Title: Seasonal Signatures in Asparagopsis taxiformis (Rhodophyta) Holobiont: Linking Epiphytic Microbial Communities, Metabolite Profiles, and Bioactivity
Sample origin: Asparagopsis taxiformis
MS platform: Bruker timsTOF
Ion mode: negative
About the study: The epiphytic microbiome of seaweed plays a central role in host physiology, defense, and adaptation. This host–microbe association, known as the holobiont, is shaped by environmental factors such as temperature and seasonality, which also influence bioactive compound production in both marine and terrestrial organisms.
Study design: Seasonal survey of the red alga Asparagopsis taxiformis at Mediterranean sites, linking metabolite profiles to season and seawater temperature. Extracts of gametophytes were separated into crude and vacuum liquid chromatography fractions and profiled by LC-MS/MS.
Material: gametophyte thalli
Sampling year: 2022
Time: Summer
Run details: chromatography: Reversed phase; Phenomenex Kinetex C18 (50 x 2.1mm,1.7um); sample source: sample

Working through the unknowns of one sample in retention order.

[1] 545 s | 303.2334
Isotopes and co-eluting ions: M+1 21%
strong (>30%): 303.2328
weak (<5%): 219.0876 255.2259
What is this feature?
Ion formula probably C20H31O2-. A better scan would help confirm this.

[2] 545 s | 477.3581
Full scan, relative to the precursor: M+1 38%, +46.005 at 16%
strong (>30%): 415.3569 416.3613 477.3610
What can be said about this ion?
Ion formula C29H49O5-; adduct and structure open. A better scan would help confirm this.

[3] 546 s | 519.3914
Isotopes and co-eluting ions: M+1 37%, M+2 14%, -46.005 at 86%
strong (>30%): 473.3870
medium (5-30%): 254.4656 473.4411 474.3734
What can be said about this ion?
Ion formula C28H55O8-; adduct and structure open. A better scan would help confirm this.

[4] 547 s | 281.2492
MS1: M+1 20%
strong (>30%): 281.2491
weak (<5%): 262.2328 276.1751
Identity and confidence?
Ion formula C18H33O2-; adduct and structure open. A better scan would help confirm this.

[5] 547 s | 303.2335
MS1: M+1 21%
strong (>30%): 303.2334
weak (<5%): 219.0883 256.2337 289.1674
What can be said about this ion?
Ion formula probably C20H31O2-. A better scan would help confirm this.

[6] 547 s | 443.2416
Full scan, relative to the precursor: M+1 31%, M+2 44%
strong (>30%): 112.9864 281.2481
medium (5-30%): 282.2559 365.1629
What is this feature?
Ion formula probably C20H40ClO8-. Another ion of the same compound would help confirm this.
Annotated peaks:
- 281.2481 C18H33O2-

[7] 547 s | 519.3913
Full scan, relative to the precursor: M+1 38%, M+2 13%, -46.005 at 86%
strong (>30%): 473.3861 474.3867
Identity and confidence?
Ion formula probably C28H55O8-.
Annotated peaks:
- 473.3861 C27H53O6- loss of CH2O2

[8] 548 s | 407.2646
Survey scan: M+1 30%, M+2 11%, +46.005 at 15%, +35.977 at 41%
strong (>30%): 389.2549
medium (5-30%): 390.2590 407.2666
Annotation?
Ion formula C20H39O8-; adduct and structure open. A better scan would help confirm this.
Annotated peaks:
- 407.2666 C20H39O8- precursor
- 389.2549 C20H37O7- loss of H2O

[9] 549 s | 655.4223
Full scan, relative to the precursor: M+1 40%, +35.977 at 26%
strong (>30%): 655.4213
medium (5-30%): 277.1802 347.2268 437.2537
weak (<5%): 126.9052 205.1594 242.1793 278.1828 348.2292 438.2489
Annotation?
C39H59O8-; most likely C39H60O8 as [M-H]-. No structure assigned.
Annotated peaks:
- 655.4213 C39H59O8- precursor
- 437.2537 C24H37O7-
- 277.1802 C17H25O3-
- 205.1594 C14H21O-
Chance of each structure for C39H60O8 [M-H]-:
- 46% CC(C)(C)c1cc(CCC(=O)OCC(CO)(CO)COC(=O)CCc2cc(C(C)(C)C)c(O)c(C(C)(C)C)c2)cc(C(C)(C)C)c1O
- 5% CC(COCOC(=O)CCc1cc(C(C)(C)C)c(O)c(C(C)(C)C)c1)OCOC(=O)CCc1cc(C(C)(C)C)c(O)c(C(C)(C)C)c1
- 5% CC(C)(C)c1cc(CCC(=O)OCC(C)(COC(=O)CCc2cc(C(C)(C)C)c(O)c(C(C)(C)C)c2)C(O)O)cc(C(C)(C)C)c1O
- 4% CC(C)(C)c1cc(CCC(=O)OCOCCCOCOC(=O)CCc2cc(C(C)(C)C)c(O)c(C(C)(C)C)c2)cc(C(C)(C)C)c1O
- 40% none of these

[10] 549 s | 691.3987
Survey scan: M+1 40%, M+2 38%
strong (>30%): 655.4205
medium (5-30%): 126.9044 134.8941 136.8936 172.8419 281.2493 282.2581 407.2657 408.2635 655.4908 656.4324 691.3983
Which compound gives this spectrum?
[M+Cl]- of C39H60O8; best candidate, uncertain: CC(C)(C)c1cc(CCC(=O)OCC(CO)(CO)COC(=O)CCc2cc(C(C)(C)C)c(O)c(C(C)(C)C)c2)cc(C(C)(C)C)c1O. Another ion of the same compound would help confirm this.
Annotated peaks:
- 691.3983 C39H60ClO8- precursor
- 656.4324 C39H60O8-•
- 655.4205 C39H59O8- loss of HCl
- 407.2657 C20H39O8-
- 281.2493 C18H33O2-

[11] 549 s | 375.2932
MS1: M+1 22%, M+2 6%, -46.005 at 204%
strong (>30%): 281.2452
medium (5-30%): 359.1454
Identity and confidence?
Ion formula probably C21H43O3S-. Another ion of the same compound would help confirm this. Some main peaks are unassigned, so the spectrum may be mixed.

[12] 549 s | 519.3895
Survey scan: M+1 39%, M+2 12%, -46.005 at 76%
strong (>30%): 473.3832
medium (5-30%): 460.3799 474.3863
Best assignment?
Ion formula C28H55O8-; adduct and structure open. A better scan would help confirm this.
Annotated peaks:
- 473.3832 C27H53O6- loss of CH2O2

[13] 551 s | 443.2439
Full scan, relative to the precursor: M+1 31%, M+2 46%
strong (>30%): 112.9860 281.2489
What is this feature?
Ion formula C26H35O6-; adduct and structure open. A better scan would help confirm this.

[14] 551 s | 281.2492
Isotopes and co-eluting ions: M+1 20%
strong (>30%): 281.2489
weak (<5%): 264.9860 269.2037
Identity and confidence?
Ion formula C18H33O2-; adduct and structure open. A better scan would help confirm this.

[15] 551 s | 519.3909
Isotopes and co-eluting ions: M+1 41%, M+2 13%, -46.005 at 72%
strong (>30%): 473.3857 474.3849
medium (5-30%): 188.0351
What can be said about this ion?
Ion formula probably C28H55O8-.
Annotated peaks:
- 473.3857 C27H53O6- loss of CH2O2

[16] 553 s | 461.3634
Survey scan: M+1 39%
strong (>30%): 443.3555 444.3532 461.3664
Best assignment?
Ion formula probably C29H49O4-.

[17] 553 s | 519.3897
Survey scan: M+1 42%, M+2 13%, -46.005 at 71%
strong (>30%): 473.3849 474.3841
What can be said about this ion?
Ion formula probably C28H55O8-.
Annotated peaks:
- 473.3849 C27H53O6- loss of CH2O2

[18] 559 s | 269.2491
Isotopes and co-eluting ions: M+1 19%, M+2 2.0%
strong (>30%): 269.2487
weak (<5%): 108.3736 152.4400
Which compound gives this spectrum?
Ion formula probably C17H33O2-. A better scan would help confirm this.

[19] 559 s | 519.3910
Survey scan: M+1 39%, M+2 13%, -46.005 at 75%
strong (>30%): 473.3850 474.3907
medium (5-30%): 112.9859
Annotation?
Ion formula probably C28H55O8-.
Annotated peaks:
- 473.3850 C27H53O6- loss of CH2O2

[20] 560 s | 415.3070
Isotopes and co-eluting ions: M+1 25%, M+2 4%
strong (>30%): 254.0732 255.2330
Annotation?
Ion formula C23H43O6-; adduct and structure open. A better scan would help confirm this. Some main peaks are unassigned, so the spectrum may be mixed.

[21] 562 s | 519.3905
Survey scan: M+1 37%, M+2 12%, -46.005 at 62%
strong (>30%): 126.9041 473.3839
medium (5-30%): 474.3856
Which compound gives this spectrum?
Ion formula probably C28H55O8-.
Annotated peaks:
- 473.3839 C27H53O6- loss of CH2O2

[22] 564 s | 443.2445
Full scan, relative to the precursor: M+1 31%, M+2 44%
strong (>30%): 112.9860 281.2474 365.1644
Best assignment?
Ion formula C26H35O6-; adduct and structure open. A better scan would help confirm this. Some main peaks are unassigned, so the spectrum may be mixed.
